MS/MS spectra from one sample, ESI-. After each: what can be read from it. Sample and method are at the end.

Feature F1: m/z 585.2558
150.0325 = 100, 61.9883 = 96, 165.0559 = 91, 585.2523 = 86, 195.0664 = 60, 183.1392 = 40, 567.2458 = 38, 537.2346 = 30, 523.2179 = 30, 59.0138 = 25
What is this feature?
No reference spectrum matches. Formula candidates: C29H37N4O9- (score 0.49, explains 95%). Precursor loses H2O to 567.2458. Fragments with one fitting formula: 59.0138 C2H3O2-. CE 27.5.

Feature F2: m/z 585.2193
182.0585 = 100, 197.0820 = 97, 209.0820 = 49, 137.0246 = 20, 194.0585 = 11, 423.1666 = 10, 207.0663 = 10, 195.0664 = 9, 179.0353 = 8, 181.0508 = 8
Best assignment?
Tentative composition C27H37O14-. Confidence 0.61. CE 27.5.
Fragment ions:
- 137.0246: C7H5O3-
- 179.0353: C9H7O4-
- 181.0508: C9H9O4-
- 182.0585: C9H10O4-•
- 194.0585: C10H10O4-•
- 195.0664: C10H11O4-
- 197.0820: C10H13O4-
- 207.0663: C11H11O4-
- 209.0820: C11H13O4-
- 423.1666: C21H27O9- loss of C6H10O5

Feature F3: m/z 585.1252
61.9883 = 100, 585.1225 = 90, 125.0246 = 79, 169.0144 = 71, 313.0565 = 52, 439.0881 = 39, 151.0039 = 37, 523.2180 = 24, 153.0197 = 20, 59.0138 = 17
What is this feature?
Composition C28H25O14-; not identified further. Confidence 1.00. CE 27.5.
Fragment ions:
- 59.0138: C2H3O2-
- 125.0246: C6H5O3-
- 153.0197: C7H5O4-
- 169.0144: C7H5O5-
- 313.0565: C13H13O9-
- 439.0881: C19H19O12- loss of C9H6O2
- 585.1225: C28H25O14- precursor

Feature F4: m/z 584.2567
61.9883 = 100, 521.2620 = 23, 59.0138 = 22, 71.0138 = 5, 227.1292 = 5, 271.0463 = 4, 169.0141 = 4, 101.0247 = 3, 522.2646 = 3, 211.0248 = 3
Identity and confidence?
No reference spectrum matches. Formula candidates: C24H42NO15- (score 0.47, explains 96%). Fragments with one fitting formula: 59.0138 C2H3O2-. CE 27.5.

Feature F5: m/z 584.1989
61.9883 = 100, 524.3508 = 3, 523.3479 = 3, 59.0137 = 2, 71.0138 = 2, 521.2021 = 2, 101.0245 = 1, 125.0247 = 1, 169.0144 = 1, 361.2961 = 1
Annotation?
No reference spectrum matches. Formula candidates: C26H34NO14- (score 0.62, explains 79%). CE 27.5.

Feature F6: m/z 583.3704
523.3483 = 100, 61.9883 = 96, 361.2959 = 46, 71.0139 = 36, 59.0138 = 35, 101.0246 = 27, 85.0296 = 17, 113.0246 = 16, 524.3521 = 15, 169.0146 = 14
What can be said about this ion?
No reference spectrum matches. No confident formula. Fragments with one fitting formula: 113.0246 C5H5O3-, 101.0246 C4H5O3-, 85.0296 C4H5O2-, 71.0139 C3H3O2-, 59.0138 C2H3O2-. Commonly read as 113.0246 (hexuronic acid or hexose fragment), though other structures fit. CE 27.5.

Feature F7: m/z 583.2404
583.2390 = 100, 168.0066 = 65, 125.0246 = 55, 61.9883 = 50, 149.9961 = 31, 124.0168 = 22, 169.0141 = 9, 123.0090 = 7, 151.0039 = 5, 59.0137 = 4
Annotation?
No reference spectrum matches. Formula candidates: C29H35N4O9- (score 0.17, explains 100%). Fragments with one fitting formula: 125.0246 C6H5O3-, 59.0137 C2H3O2-. CE 27.5.

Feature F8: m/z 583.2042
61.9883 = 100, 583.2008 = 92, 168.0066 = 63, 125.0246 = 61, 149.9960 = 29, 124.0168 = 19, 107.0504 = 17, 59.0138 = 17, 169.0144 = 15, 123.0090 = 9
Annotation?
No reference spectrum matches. Formula candidates: C28H31N4O10- (score 0.15, explains 96%). Fragments with one fitting formula: 125.0246 C6H5O3-, 107.0504 C7H7O-, 59.0138 C2H3O2-. CE 27.5.

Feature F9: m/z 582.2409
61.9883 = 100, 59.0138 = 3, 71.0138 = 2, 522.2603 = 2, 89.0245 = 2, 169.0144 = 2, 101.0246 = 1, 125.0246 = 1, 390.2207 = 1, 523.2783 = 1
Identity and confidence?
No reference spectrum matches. No confident formula. CE 27.5.

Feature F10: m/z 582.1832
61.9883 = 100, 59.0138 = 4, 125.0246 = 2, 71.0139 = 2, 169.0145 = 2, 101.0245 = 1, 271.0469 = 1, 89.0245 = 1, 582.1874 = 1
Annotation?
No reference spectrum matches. Formula candidates: C26H32NO14- (score 0.68, explains 100%). CE 27.5.

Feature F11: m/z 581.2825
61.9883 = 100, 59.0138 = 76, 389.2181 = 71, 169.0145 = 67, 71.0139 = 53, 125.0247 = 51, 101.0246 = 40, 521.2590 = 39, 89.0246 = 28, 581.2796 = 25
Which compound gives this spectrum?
Composition C26H45O14-; not identified further. Confidence 0.99. CE 27.5.
Fragment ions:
- 59.0138: C2H3O2-
- 71.0139: C3H3O2-
- 89.0246: C3H5O3-
- 101.0246: C4H5O3-
- 125.0247: C6H5O3-
- 169.0145: C7H5O5-
- 389.2181: C19H33O8- loss of C7H12O6
- 581.2796: C26H45O14- precursor

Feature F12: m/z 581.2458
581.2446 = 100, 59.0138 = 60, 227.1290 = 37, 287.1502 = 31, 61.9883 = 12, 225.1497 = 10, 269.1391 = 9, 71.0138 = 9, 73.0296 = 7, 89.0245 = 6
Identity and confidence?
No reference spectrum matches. Formula candidates: C26H37N4O11- (score 0.32, explains 91%). Fragments with one fitting formula: 89.0245 C3H5O3-, 73.0296 C3H5O2-, 71.0138 C3H3O2-, 59.0138 C2H3O2-. CE 27.5.

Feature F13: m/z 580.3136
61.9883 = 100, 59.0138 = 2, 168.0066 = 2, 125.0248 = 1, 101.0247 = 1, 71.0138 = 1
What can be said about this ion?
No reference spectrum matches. Formula candidates: C30H46NO10- (score 0.26, explains 100%). CE 27.5.

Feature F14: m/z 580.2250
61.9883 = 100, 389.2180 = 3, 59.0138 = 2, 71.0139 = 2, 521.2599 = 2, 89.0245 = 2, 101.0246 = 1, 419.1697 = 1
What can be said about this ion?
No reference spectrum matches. Formula candidates: C24H38NO15- (score 0.70, explains 87%). CE 27.5.

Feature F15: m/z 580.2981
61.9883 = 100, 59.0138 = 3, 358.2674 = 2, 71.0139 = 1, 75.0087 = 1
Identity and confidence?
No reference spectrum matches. Formula candidates: C37H43NO3P- (score 0.09, explains 100%). CE 27.5.

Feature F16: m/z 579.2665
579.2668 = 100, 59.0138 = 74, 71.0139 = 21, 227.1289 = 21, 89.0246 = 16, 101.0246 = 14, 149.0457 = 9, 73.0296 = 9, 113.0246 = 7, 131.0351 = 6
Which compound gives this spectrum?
Ion C26H43O14-, likely [M+CH3COO]- of C24H40O12; structure open. Confidence 0.81. CE 27.5.
Fragment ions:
- 59.0138: C2H3O2-
- 71.0139: C3H3O2-
- 73.0296: C3H5O2-
- 89.0246: C3H5O3-
- 101.0246: C4H5O3-
- 113.0246: C5H5O3-
- 131.0351: C5H7O4-
- 149.0457: C5H9O5-
- 227.1289: C12H19O4-
- 579.2668: C26H43O14- precursor

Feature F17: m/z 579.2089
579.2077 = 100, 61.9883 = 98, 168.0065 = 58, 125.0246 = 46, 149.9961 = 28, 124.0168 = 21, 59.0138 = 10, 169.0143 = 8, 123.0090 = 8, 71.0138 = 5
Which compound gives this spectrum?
Tentative composition C28H35O13-. This spectrum alone may not be enough to confirm it. Confidence 0.55. CE 27.5.
Fragment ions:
- 59.0138: C2H3O2-
- 71.0138: C3H3O2-
- 124.0168: C6H4O3-•
- 125.0246: C6H5O3-
- 168.0065: C7H4O5-•
- 169.0143: C7H5O5-
- 579.2077: C28H35O13- precursor

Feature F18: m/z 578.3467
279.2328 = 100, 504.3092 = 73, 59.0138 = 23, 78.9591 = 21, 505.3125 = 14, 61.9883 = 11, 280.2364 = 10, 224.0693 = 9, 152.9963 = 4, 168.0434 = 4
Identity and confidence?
Tentative composition C28H53NO9P-. Likely class: Glycerophospholipids. Confidence 0.90. CE 27.5.
Fragment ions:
- 59.0138: C2H3O2-
- 78.9591: O3P-
- 224.0693: C7H15NO5P-
- 279.2328: C18H31O2-
- 504.3092: C25H47NO7P- loss of C3H6O2

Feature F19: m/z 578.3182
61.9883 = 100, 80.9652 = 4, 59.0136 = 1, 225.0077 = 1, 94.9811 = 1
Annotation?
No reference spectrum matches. Formula candidates: C28H52NO7S2- (score 0.18, explains 100%). CE 27.5.

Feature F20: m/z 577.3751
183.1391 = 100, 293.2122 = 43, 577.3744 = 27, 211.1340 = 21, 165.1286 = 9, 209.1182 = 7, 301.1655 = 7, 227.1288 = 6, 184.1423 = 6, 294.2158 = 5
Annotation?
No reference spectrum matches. Formula candidates: C33H53O8- (score 0.40, explains 85%). Fragments with one fitting formula: 165.1286 C11H17O-. CE 27.5.

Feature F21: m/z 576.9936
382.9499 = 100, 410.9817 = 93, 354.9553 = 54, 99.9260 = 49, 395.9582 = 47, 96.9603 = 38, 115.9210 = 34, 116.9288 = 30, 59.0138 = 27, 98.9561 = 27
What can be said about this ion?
Likely inorganic or metal-containing ion. Confidence 0.80. CE 27.5.

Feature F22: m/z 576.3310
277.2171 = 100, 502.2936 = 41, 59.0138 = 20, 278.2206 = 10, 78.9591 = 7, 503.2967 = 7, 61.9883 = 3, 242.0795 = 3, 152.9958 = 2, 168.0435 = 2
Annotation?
Ion C28H51NO9P-, likely [M+CH3COO]- of C26H48NO7P; structure open. Likely class: Glycerophospholipids. Confidence 0.85. CE 27.5.
Fragment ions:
- 59.0138: C2H3O2-
- 78.9591: O3P-
- 277.2171: C18H29O2-
- 502.2936: C25H45NO7P- loss of C3H6O2

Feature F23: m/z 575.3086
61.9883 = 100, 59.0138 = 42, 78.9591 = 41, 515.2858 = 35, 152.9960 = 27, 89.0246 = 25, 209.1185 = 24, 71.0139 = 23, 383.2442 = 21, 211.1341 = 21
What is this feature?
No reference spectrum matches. No confident formula. Fragments with one fitting formula: 89.0246 C3H5O3-, 71.0139 C3H3O2-, 59.0138 C2H3O2-. Commonly read as 89.0246 (lactate), though other structures fit. CE 27.5.

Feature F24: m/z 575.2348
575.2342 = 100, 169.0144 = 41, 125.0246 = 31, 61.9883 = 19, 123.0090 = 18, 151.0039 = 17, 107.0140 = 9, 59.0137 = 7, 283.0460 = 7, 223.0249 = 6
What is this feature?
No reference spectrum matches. Formula candidates: C27H35N4O10- (score 0.32, explains 97%). Fragments with one fitting formula: 125.0246 C6H5O3-, 59.0137 C2H3O2-. CE 27.5.

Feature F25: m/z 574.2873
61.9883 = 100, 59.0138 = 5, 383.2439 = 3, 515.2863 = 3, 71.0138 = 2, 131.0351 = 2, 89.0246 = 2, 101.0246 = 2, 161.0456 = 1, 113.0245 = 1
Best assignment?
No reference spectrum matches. Formula candidates: C27H44NO12- (score 0.60, explains 100%). CE 27.5.

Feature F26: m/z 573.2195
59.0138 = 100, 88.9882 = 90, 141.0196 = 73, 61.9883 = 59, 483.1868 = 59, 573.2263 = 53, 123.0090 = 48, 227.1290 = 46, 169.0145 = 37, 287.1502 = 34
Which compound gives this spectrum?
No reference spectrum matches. Formula candidates: C26H37O14- (score 0.51, explains 94%). If C26H37O14-: main product ions: 483.1868 C23H31O11-, 287.1502 C14H23O6-, 227.1290 C12H19O4-, 169.0145 C7H5O5-, 141.0196 C6H5O4-, 88.9882 C2HO4-, 59.0138 C2H3O2-. CE 27.5.

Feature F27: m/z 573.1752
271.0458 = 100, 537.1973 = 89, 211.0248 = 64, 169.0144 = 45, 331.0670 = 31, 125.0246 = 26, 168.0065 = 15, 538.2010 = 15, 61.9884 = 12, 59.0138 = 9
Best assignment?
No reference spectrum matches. No confident formula. Fragments with one fitting formula: 125.0246 C6H5O3-, 59.0138 C2H3O2-. CE 27.5.

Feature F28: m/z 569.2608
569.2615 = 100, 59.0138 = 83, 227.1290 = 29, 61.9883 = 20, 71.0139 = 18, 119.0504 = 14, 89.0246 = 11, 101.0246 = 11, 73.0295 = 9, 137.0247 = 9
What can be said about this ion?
Tentative composition C28H41O12-. Confidence 0.81. CE 27.5.
Fragment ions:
- 59.0138: C2H3O2-
- 71.0139: C3H3O2-
- 73.0295: C3H5O2-
- 89.0246: C3H5O3-
- 101.0246: C4H5O3-
- 119.0504: C8H7O-
- 137.0247: C7H5O3-
- 227.1290: C12H19O4-
- 569.2615: C28H41O12- precursor

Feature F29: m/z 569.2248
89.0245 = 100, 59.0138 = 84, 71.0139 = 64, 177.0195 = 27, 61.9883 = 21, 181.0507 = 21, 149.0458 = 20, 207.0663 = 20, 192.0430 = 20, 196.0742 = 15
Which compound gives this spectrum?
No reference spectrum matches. Formula candidates: C27H37O13- (score 0.51, explains 92%). If C27H37O13-: fragment formulas: 207.0663 C11H11O4-, 181.0507 C9H9O4-, 177.0195 C9H5O4-, 149.0458 C5H9O5-, 89.0245 C3H5O3-, 71.0139 C3H3O2-, 59.0138 C2H3O2-. CE 27.5.

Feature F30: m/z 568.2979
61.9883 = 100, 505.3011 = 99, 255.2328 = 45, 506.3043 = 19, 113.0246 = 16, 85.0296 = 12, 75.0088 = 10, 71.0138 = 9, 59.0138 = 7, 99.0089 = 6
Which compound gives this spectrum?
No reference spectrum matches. Formula candidates: C25H46NO13- (score 0.38, explains 88%). Fragments with one fitting formula: 113.0246 C5H5O3-, 99.0089 C4H3O3-, 85.0296 C4H5O2-, 75.0088 C2H3O3-, 71.0138 C3H3O2-, 59.0138 C2H3O2-. Commonly read as 113.0246 (hexuronic acid or hexose fragment), though other structures fit. CE 27.5.

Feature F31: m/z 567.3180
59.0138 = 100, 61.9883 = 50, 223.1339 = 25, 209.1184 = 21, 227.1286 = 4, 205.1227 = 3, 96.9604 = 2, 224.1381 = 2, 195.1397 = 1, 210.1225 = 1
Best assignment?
Tentative composition C30H47O10-. Confidence 0.69. CE 27.5.
Fragment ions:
- 59.0138: C2H3O2-
- 209.1184: C12H17O3-
- 223.1339: C13H19O3-

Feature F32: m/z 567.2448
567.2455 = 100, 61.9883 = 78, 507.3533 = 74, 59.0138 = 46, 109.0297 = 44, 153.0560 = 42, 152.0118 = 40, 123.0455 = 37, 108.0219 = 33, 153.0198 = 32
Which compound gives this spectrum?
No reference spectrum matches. No confident formula. Fragments with one fitting formula: 153.0560 C8H9O3-, 123.0455 C7H7O2-, 109.0297 C6H5O2-, 59.0138 C2H3O2-. CE 27.5.

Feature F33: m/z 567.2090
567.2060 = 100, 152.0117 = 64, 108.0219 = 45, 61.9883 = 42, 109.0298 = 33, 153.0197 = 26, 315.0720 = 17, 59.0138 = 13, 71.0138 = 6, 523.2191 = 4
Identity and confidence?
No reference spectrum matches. Formula candidates: C28H31N4O9- (score 0.21, explains 98%). Fragments with one fitting formula: 109.0298 C6H5O2-, 71.0138 C3H3O2-, 59.0138 C2H3O2-. CE 27.5.

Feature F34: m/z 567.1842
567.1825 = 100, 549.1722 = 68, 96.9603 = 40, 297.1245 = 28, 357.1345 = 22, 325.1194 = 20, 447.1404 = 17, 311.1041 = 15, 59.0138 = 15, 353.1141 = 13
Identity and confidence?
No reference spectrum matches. No confident formula. Fragments with one fitting formula: 59.0138 C2H3O2-. CE 27.5.

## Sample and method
Organism listed for the study: Quercus aliena var. acutiserrata
MS platform: Q Exactive
Project: Reference metabolome of Quercus aliena var. acutiserrata, several tissues, redundant spectra removed
